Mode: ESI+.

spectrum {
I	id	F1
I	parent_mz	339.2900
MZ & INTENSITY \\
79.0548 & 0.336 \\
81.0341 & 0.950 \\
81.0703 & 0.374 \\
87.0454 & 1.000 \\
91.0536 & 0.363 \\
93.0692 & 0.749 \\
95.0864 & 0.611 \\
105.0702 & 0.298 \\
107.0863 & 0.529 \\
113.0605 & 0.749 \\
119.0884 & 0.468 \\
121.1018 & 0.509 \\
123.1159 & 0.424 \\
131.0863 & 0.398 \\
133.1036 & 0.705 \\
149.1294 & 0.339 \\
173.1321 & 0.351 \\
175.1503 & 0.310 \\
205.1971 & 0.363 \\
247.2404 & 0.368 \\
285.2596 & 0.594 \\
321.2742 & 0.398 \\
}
Likely formula C21H38O3 ([M+H]+, ion C21H39O3+). Retention 302 s.
Fragment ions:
  173.1321: C13H17+
  131.0863: C10H11+
  121.1018: C9H13+
  113.0605: C6H9O2+
  107.0863: C8H11+
  105.0702: C8H9+
  95.0864: C7H11+
  93.0692: C7H9+
  91.0536: C7H7+
  81.0703: C6H9+
  81.0341: C5H5O+
  79.0548: C6H7+

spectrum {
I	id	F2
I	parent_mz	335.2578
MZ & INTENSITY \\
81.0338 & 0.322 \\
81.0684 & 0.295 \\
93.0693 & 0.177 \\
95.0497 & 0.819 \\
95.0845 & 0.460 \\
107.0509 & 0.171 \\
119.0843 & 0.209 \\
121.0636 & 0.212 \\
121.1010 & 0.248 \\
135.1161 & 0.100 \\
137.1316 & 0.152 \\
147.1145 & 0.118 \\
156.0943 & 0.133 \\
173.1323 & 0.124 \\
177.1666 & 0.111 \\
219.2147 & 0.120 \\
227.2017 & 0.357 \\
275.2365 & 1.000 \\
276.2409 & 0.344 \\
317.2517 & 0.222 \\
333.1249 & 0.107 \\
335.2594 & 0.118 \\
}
Ion formula probably C21H35O3+. Retention 333 s.

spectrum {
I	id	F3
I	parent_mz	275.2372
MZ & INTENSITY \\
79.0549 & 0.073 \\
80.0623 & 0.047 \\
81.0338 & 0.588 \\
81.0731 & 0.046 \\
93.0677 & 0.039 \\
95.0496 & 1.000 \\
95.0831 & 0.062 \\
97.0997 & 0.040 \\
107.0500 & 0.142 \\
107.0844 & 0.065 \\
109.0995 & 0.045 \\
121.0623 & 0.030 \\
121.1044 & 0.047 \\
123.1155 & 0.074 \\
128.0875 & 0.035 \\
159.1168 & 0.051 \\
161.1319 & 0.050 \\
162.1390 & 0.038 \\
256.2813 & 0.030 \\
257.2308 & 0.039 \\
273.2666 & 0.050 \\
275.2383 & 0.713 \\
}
Ion formula probably C19H31O+. The call may need more than this one scan. Retention 335 s.
Fragment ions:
  275.2383: C19H31O+ (precursor)
  161.1319: C12H17+
  159.1168: C12H15+
  107.0500: C7H7O+
  95.0496: C6H7O+
  81.0338: C5H5O+
  79.0549: C6H7+

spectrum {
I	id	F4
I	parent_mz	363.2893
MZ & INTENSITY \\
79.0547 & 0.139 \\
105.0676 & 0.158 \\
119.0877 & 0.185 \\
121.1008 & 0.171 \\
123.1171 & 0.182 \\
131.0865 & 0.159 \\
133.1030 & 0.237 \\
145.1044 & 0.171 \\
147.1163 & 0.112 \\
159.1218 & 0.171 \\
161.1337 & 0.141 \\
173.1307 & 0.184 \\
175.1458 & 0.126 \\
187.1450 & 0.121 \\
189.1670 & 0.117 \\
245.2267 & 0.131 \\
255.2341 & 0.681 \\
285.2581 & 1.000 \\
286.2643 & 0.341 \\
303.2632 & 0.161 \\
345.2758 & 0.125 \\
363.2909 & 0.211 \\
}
Ion formula C23H39O3+; adduct and structure open. This scan alone may not settle the call. Retention 336 s.

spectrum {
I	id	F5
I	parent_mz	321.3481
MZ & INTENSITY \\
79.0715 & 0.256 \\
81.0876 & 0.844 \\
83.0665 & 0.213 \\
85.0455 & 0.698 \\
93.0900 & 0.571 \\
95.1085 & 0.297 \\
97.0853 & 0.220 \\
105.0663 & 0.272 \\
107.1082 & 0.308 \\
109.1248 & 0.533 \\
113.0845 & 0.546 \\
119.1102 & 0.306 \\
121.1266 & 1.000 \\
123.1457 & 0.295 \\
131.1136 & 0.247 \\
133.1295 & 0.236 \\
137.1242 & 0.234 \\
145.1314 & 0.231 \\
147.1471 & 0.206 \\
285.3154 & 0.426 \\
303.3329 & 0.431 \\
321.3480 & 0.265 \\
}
Low-mass fragments fit 105.0663 C3H9N2O2+. Retention 367 s.

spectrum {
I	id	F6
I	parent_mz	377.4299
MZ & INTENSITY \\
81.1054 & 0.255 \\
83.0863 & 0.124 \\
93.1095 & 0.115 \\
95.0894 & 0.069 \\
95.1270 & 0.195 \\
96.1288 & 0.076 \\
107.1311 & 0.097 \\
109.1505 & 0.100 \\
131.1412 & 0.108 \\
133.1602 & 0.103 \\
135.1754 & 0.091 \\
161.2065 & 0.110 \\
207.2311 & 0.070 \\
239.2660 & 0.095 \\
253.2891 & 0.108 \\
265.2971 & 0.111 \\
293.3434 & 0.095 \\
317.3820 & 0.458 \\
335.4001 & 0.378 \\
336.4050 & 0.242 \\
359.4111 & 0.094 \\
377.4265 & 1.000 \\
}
No annotation. Retention 368 s.

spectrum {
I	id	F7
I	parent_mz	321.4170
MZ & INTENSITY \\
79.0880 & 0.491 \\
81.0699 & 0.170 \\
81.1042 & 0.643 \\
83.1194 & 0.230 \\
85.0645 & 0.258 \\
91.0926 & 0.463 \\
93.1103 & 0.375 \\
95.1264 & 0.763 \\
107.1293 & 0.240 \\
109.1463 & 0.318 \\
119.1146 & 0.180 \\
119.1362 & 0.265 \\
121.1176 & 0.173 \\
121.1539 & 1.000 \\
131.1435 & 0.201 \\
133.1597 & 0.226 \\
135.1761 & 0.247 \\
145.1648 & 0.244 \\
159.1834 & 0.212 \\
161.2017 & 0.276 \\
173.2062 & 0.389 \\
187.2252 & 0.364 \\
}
Low-mass fragments fit 85.0645 C5H9O+, 81.0699 C6H9+. Retention 368 s.

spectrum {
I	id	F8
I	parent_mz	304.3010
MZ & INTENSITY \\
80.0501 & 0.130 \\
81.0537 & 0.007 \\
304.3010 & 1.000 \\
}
Cetylpyridinium, CCCCCCCCCCCCCCCC[n+]1ccccc1 or a close isomer (C21H38N, [M]+). Class: Pyridines and derivatives. Retention 404 s.
Chance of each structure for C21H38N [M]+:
  Cetylpyridinium, CCCCCCCCCCCCCCCC[n+]1ccccc1: 91%
  not listed: 9%
Fragment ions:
  304.3010: C21H38N+ (precursor)
  80.0501: C5H6N+

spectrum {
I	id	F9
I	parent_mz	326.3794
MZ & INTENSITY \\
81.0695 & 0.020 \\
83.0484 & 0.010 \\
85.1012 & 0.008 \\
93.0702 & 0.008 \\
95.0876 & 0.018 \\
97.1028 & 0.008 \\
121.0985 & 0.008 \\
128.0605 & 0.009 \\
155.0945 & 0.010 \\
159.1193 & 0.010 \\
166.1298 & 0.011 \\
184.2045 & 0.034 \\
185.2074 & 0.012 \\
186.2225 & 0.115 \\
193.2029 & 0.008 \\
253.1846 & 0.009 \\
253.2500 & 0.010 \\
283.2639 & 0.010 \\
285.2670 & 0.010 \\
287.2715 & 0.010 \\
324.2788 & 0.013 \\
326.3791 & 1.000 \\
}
[M]+ of C22H48N; a weak lead is Didecyl-dimethylammonium, CCCCCCCCCC[N+](C)(C)CCCCCCCCCC or something close to it. Class: Organonitrogen compounds. Retention 416 s.
Chance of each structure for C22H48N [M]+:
  Didecyl-dimethylammonium, CCCCCCCCCC[N+](C)(C)CCCCCCCCCC: 58%
  not listed: 42%
Fragment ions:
  326.3791: C22H48N+ (precursor)
  186.2225: C12H28N+
  85.1012: C6H13+

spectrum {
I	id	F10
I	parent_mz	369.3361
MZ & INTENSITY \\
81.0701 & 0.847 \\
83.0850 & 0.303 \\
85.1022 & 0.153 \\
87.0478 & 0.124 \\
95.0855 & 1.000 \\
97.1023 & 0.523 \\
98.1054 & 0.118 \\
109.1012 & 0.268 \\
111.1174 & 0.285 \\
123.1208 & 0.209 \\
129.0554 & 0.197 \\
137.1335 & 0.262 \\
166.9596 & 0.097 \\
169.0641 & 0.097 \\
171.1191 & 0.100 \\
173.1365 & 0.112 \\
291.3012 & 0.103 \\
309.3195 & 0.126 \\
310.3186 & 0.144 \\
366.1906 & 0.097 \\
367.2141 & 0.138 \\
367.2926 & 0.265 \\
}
Likely formula C23H44O3 ([M+H]+, ion C23H45O3+). Retention 421 s.
Fragment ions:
  137.1335: C10H17+
  129.0554: C6H9O3+
  111.1174: C8H15+
  109.1012: C8H13+
  97.1023: C7H13+
  95.0855: C7H11+
  85.1022: C6H13+
  83.0850: C6H11+
  81.0701: C6H9+

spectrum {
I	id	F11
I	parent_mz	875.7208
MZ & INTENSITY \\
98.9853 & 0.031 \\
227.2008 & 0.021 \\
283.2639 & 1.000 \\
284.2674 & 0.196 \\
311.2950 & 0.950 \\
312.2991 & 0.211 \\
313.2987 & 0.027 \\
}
[M+H]+ of C50H98O11; a weak lead is CCCCCCCCCCCCCCCCCC(=O)OCCOCCOCCOCCOCCOCCOCCOCCOC(=O)CCCCCCCCCCCCCCC or something close to it. Retention 467 s.
Chance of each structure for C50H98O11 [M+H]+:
  CCCCCCCCCCCCCCCCCC(=O)OCCOCCOCCOCCOCCOCCOCCOCCOC(=O)CCCCCCCCCCCCCCC: 40%
  not listed: 60%
Fragment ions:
  311.2950: C20H39O2+
  283.2639: C18H35O2+

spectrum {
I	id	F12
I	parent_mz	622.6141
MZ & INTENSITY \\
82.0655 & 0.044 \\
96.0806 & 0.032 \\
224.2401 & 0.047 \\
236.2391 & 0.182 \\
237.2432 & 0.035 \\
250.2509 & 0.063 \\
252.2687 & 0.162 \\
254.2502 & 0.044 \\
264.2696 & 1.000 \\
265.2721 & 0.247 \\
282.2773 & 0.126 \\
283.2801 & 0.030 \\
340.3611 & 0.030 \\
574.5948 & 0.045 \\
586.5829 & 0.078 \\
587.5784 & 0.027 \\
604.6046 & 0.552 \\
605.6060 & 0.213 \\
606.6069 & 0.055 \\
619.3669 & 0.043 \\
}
Tentatively the lipid Cer 40:1;O2 (C40H79NO3, [M+H]+). This scan alone may not settle the call. Retention 600 s.
Fragment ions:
  604.6046: C40H78NO2+ (loss of H2O)
  574.5948: C39H76NO+ (loss of CH4O2)
  264.2696: C18H34N+
  252.2687: C17H34N+
  82.0655: C5H8N+

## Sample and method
Sample origin: Homo sapiens
Instrument: maXis
Study design: Stool or swab samples from American Gut Project participants were compared by dietary plant diversity: people eating more than 30 types of plants per week versus fewer than 10. Untargeted LC-MS data were processed with MZmine for feature-based molecular networking.
Method: maXis QTOF LC-MS
Treatment: diet with fewer than 10 types of plants
Project: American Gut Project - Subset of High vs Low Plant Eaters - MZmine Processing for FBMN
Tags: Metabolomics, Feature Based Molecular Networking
